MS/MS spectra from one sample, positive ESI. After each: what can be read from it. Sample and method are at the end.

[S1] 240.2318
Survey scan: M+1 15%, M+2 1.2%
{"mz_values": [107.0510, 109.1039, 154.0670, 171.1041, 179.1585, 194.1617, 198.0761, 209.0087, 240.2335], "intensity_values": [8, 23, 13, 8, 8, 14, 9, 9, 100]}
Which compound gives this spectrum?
Ion formula C15H30NO+; adduct and structure open. This scan alone may not settle the call. Elutes at 20.9 min. Energy setting: 15.

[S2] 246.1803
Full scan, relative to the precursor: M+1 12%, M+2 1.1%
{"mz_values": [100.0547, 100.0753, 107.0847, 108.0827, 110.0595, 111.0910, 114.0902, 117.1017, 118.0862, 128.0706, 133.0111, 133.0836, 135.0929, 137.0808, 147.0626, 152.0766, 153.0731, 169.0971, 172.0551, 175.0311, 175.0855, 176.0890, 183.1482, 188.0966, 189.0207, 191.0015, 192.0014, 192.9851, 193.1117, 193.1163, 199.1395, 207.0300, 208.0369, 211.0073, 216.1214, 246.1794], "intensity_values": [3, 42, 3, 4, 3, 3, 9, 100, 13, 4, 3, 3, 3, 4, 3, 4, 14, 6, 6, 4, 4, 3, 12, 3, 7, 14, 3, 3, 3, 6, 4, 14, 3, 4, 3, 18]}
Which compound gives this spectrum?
Fragments: 117.1017 C5H13N2O+, 100.0753 C5H10NO+. Ion formula probably C11H24N3O3+. Confidence 0.53. Elutes at 20.7 min. Energy setting: 15.

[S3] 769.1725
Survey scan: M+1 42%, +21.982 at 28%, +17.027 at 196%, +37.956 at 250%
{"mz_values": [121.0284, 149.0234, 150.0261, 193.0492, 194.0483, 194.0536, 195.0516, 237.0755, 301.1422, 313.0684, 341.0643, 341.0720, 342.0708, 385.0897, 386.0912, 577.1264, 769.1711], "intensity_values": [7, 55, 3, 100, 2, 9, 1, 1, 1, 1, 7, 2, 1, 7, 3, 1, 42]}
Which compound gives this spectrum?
Tentatively O=C1OCCOC(=O)c2ccc(cc2)C(=O)OCCOC(=O)c2ccc(cc2)C(=O)OCCOC(=O)c2ccc(cc2)C(=O)OCCOC(=O)c2ccc1cc2 (C40H32O16, [M+H]+). Confidence 0.54. Elutes at 20.6 min. Energy setting: 15.
Chance of each structure for C40H32O16 [M+H]+: O=C1OCCOC(=O)c2ccc(cc2)C(=O)OCCOC(=O)c2ccc(cc2)C(=O)OCCOC(=O)c2ccc(cc2)C(=O)OCCOC(=O)c2ccc1cc2 (0.54) | something else (0.46)

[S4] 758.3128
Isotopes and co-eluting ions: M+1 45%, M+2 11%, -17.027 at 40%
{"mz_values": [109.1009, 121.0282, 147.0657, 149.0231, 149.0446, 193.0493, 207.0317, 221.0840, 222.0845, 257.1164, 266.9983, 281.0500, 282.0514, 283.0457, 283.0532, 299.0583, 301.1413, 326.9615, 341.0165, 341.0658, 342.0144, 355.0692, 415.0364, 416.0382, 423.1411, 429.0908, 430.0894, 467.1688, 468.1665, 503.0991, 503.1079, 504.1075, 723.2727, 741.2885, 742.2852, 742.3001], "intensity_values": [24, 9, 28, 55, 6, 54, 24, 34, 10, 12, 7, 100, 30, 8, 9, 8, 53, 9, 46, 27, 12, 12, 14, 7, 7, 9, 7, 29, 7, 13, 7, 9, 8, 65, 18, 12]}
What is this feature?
Neutral losses: NH3 to 741.2885. Low-mass fragments fit 149.0446 C5H9O5+, 109.1009 C8H13+. No confident formula. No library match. Elutes at 20.9 min. Energy setting: 15.

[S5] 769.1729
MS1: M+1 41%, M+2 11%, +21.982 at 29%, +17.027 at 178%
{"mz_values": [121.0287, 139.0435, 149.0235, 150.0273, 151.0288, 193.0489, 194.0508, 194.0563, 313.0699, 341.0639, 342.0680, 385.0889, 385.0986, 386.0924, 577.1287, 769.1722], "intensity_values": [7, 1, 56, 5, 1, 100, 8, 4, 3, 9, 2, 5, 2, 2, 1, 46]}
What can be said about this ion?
Tentatively O=C1OCCOC(=O)c2ccc(cc2)C(=O)OCCOC(=O)c2ccc(cc2)C(=O)OCCOC(=O)c2ccc(cc2)C(=O)OCCOC(=O)c2ccc1cc2 (C40H32O16, [M+H]+). Confidence 0.54. Elutes at 21.2 min. Energy setting: 15.
Chance of each structure for C40H32O16 [M+H]+: O=C1OCCOC(=O)c2ccc(cc2)C(=O)OCCOC(=O)c2ccc(cc2)C(=O)OCCOC(=O)c2ccc(cc2)C(=O)OCCOC(=O)c2ccc1cc2 (0.54) | something else (0.46)

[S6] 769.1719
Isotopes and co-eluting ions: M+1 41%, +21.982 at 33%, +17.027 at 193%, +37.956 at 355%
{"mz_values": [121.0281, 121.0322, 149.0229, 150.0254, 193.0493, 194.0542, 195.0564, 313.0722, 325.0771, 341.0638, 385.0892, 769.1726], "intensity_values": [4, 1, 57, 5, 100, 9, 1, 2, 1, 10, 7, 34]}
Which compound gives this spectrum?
Tentatively O=C1OCCOC(=O)c2ccc(cc2)C(=O)OCCOC(=O)c2ccc(cc2)C(=O)OCCOC(=O)c2ccc(cc2)C(=O)OCCOC(=O)c2ccc1cc2 (C40H32O16, [M+H]+). Confidence 0.54. Elutes at 21.5 min. Energy setting: 15.
Chance of each structure for C40H32O16 [M+H]+: O=C1OCCOC(=O)c2ccc(cc2)C(=O)OCCOC(=O)c2ccc(cc2)C(=O)OCCOC(=O)c2ccc(cc2)C(=O)OCCOC(=O)c2ccc1cc2 (0.54) | something else (0.46)

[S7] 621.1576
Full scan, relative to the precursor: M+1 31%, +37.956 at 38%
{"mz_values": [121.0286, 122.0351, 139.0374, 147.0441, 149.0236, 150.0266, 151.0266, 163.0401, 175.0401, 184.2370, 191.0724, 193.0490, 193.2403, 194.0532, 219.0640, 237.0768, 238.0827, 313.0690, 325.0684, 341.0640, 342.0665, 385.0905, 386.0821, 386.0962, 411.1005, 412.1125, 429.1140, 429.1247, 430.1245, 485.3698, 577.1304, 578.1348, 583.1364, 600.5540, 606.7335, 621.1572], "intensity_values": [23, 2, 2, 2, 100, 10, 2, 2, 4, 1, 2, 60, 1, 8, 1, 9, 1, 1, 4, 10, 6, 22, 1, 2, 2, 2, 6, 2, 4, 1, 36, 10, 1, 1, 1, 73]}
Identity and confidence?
Tentatively O=C1OCCOCCOC(=O)c2ccc(cc2)C(=O)OCCOC(=O)c2ccc(cc2)C(=O)OCCOC(=O)c2ccc1cc2 (C32H28O13, [M+H]+). Confidence 0.57. Elutes at 21.6 min. Energy setting: 15.
Chance of each structure for C32H28O13 [M+H]+: O=C1OCCOCCOC(=O)c2ccc(cc2)C(=O)OCCOC(=O)c2ccc(cc2)C(=O)OCCOC(=O)c2ccc1cc2 (0.57) | something else (0.43)

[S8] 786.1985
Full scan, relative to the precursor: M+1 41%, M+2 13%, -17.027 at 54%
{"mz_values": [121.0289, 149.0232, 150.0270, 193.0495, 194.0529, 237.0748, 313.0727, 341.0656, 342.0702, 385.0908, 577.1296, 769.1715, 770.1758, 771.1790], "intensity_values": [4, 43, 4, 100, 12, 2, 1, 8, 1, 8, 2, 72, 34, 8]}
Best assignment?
Tentatively O=C1OCCOC(=O)c2ccc(cc2)C(=O)OCCOC(=O)c2ccc(cc2)C(=O)OCCOC(=O)c2ccc(cc2)C(=O)OCCOC(=O)c2ccc1cc2 (C40H32O16, [M+NH4]+). Confidence 0.53. Elutes at 20.8 min. Energy setting: 15.
Chance of each structure for C40H32O16 [M+NH4]+: O=C1OCCOC(=O)c2ccc(cc2)C(=O)OCCOC(=O)c2ccc(cc2)C(=O)OCCOC(=O)c2ccc(cc2)C(=O)OCCOC(=O)c2ccc1cc2 (0.53) | something else (0.47)

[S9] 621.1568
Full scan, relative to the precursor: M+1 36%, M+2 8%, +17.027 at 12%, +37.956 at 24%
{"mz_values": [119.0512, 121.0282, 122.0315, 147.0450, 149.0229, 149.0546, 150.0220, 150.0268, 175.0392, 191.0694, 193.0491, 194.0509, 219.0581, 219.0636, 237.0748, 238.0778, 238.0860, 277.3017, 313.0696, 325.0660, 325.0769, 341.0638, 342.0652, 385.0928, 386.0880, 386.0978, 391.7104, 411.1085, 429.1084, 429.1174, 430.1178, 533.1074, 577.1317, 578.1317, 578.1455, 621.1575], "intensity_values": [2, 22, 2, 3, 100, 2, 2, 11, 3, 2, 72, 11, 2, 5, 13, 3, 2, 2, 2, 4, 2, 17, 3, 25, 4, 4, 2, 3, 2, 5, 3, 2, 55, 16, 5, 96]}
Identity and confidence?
Assigned ions: 577.1317 C30H25O12+, 385.0928 C20H17O8+. Tentatively O=C1OCCOCCOC(=O)c2ccc(cc2)C(=O)OCCOC(=O)c2ccc(cc2)C(=O)OCCOC(=O)c2ccc1cc2 (C32H28O13, [M+H]+). Confidence 0.56. Elutes at 20.7 min. Energy setting: 15.
Chance of each structure for C32H28O13 [M+H]+: O=C1OCCOCCOC(=O)c2ccc(cc2)C(=O)OCCOC(=O)c2ccc(cc2)C(=O)OCCOC(=O)c2ccc1cc2 (0.56) | something else (0.44)

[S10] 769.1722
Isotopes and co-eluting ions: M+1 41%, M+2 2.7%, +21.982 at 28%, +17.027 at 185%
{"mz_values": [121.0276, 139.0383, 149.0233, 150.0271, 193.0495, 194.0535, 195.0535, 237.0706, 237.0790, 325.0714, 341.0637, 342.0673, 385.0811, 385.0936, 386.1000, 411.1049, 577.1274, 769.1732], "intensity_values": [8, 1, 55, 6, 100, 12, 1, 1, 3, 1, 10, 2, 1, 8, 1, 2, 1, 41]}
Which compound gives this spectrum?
Tentatively O=C1OCCOC(=O)c2ccc(cc2)C(=O)OCCOC(=O)c2ccc(cc2)C(=O)OCCOC(=O)c2ccc(cc2)C(=O)OCCOC(=O)c2ccc1cc2 (C40H32O16, [M+H]+). Confidence 0.54. Elutes at 20.9 min. Energy setting: 15.
Chance of each structure for C40H32O16 [M+H]+: O=C1OCCOC(=O)c2ccc(cc2)C(=O)OCCOC(=O)c2ccc(cc2)C(=O)OCCOC(=O)c2ccc(cc2)C(=O)OCCOC(=O)c2ccc1cc2 (0.54) | something else (0.46)

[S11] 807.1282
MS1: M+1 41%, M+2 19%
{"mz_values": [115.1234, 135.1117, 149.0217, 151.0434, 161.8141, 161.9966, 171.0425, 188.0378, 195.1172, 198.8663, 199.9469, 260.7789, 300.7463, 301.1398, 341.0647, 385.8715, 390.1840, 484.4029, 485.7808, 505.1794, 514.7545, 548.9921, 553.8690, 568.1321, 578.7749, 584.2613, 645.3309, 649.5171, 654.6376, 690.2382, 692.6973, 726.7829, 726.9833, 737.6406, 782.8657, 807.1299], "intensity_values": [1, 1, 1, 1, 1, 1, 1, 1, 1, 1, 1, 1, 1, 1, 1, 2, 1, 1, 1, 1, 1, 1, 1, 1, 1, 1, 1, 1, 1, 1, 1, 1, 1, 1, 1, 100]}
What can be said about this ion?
Ion formula probably C40H32KO16+. Another ion of the same compound would help confirm this. Elutes at 21.5 min. Energy setting: 15.

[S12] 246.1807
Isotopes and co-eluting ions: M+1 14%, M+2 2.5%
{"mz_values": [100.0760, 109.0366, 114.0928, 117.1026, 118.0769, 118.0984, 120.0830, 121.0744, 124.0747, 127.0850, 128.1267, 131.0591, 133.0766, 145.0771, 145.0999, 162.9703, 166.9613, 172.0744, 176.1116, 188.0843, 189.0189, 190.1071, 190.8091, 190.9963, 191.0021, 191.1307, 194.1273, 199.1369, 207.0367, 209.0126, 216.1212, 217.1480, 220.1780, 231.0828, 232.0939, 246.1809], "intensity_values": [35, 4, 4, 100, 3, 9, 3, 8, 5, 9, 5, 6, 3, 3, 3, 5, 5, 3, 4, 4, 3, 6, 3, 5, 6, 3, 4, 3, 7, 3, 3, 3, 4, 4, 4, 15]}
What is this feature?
Low-mass fragments fit 117.1026 C5H13N2O+, 100.0760 C5H10NO+. No confident formula. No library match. Elutes at 21.0 min. Energy setting: 15.

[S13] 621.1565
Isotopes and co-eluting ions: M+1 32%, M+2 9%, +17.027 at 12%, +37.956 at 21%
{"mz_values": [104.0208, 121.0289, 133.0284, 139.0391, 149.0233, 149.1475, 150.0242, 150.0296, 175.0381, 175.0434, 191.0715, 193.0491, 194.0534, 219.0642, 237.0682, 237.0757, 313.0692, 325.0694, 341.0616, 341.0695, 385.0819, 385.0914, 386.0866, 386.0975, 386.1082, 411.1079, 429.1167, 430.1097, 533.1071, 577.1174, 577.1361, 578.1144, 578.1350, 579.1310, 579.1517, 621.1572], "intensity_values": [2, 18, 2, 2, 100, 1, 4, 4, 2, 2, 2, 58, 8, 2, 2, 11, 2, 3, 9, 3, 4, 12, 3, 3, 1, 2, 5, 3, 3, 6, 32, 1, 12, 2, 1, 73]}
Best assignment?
Assigned ions: 577.1361 C30H25O12+, 429.1167 C22H21O9+, 385.0914 C20H17O8+, 237.0757 C12H13O5+. Tentatively O=C1OCCOCCOC(=O)c2ccc(cc2)C(=O)OCCOC(=O)c2ccc(cc2)C(=O)OCCOC(=O)c2ccc1cc2 (C32H28O13, [M+H]+). Confidence 0.56. Elutes at 21.0 min. Energy setting: 15.
Chance of each structure for C32H28O13 [M+H]+: O=C1OCCOCCOC(=O)c2ccc(cc2)C(=O)OCCOC(=O)c2ccc(cc2)C(=O)OCCOC(=O)c2ccc1cc2 (0.56) | something else (0.44)

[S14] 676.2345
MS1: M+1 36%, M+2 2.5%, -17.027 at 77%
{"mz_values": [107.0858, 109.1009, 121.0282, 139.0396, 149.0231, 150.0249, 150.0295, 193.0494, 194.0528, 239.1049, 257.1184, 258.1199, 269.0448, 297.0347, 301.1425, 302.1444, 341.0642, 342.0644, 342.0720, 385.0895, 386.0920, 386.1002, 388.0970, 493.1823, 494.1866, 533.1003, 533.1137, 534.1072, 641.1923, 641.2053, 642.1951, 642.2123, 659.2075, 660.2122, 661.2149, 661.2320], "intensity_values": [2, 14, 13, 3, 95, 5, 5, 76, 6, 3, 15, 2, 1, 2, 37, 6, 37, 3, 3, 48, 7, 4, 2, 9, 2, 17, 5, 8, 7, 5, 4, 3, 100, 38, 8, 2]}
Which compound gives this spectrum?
Low-mass fragments fit 150.0295 C6H4N3O2+, 109.1009 C8H13+. No confident formula. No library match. Elutes at 21.0 min. Energy setting: 15.

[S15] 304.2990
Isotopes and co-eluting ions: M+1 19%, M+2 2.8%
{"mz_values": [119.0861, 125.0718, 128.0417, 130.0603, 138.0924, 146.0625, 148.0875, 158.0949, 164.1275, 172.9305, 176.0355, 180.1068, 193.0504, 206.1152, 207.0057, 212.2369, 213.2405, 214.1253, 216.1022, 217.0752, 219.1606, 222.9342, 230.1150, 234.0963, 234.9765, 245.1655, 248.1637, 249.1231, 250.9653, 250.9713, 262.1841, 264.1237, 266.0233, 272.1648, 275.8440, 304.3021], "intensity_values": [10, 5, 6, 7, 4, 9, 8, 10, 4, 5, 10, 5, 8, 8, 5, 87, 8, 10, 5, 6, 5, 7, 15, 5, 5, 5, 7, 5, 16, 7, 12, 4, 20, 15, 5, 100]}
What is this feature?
Tentatively Benzododecinium, CCCCCCCCCCCC[N+](C)(C)Cc1ccccc1 or a related isomer (C21H38N, [M]+). Elutes at 20.8 min. Energy setting: 15.

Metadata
Acquired on: Waters SYNAPT G2-S
